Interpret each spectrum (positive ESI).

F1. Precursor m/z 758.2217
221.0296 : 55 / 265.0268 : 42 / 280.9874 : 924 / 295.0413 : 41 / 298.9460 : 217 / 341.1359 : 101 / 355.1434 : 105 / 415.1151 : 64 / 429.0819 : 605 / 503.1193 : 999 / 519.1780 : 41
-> Likely siloxane background ion. This scan alone may not settle the call. It comes off at 5.7 min.

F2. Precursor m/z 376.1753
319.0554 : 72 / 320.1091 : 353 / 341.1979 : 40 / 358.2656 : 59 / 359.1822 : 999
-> Best ion formula, uncertain: C20H26NO6+. This scan alone may not settle the call. Some main peaks are unassigned, so the spectrum may be mixed. It comes off at 5.9 min.

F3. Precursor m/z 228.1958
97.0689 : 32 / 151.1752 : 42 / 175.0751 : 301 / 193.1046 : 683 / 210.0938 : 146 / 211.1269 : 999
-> Best ion formula, uncertain: C13H26NO2+. This scan alone may not settle the call. Some main peaks are unassigned, so the spectrum may be mixed. It comes off at 6.0 min.

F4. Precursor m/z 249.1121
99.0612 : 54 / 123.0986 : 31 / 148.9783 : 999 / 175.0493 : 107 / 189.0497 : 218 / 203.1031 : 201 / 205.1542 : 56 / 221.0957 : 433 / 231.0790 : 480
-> Composition C14H17O4+; not identified further. This scan alone may not settle the call. Some main peaks are unassigned, so the spectrum may be mixed. It comes off at 5.7 min.

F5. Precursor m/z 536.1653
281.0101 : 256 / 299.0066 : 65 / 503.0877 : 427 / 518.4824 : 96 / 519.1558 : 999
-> Likely siloxane background ion. This scan alone may not settle the call. It comes off at 6.0 min.

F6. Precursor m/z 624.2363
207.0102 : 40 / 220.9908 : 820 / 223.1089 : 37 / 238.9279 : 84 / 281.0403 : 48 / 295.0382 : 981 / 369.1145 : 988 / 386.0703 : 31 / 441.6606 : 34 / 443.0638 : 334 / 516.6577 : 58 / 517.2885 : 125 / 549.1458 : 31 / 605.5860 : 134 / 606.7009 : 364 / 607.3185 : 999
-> Likely siloxane background ion. This scan alone may not settle the call. It comes off at 5.9 min.

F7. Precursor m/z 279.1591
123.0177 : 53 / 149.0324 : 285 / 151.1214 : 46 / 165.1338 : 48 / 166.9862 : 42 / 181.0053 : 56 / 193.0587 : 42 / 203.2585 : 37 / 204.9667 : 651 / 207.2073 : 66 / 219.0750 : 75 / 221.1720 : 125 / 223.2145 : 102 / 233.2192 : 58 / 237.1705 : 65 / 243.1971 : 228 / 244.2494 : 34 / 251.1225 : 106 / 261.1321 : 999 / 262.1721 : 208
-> Composition C16H23O4+; not identified further. This scan alone may not settle the call. Some main peaks are unassigned, so the spectrum may be mixed. It comes off at 5.9 min.

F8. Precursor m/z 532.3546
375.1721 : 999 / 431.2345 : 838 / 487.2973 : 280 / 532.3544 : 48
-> Mass differences fit C2H7N to 487.2973. Candidate ion formulas, none certain: C31H51NO4P+ (score 0.86, explains 80%). The first would be C31H50NO4P as [M+H]+. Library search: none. It comes off at 5.7 min.

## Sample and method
Organism: Homo sapiens
Mass spectrometer: LTQ Orbitrap Velos
Preparation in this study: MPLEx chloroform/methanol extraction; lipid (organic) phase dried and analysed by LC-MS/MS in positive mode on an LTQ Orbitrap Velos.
Run details: method: lipidomics, positive mode; treatment: MERS-CoV expressing RFP infection; time: 3 hours; material: Calu-3 2B4 cells
Project: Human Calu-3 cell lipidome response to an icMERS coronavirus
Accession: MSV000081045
